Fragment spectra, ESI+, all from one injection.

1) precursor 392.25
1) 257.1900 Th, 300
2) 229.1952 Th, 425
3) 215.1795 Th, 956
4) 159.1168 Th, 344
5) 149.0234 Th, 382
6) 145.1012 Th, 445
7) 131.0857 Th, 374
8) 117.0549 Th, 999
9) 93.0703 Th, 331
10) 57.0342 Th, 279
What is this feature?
Best ion formula, uncertain: C23H35O5+. What was isolated is the M+1 isotope of that ion. Retention 6.4 min.

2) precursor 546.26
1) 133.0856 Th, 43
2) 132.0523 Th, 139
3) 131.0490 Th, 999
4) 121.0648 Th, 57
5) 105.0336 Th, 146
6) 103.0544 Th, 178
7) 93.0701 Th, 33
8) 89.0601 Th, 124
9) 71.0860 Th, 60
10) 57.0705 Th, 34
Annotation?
Small ions: 121.0648 C8H9O+, 103.0544 C8H7+, 89.0601 C4H9O2+, 71.0860 C5H11+. No formula scored well. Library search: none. Retention 6.5 min.

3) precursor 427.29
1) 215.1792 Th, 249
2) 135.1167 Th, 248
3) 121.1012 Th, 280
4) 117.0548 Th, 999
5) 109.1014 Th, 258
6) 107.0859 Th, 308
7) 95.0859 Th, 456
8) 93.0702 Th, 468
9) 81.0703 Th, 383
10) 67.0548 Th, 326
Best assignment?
Best ion formula, uncertain: C23H40NO6+. What was isolated is the M+1 isotope of that ion. Retention 6.4 min.

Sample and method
Source: Euphorbiaceae
MS platform: Q-Exactive Plus
Preparation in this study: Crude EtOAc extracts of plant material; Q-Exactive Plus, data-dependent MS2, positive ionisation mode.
Material: plant crude extract
Setting: New Caledonia
Extract: ethyl acetate
Method: Q-Exactive Plus, ddMS2, positive mode
Project: New Caledonian Euphorbiaceae part1
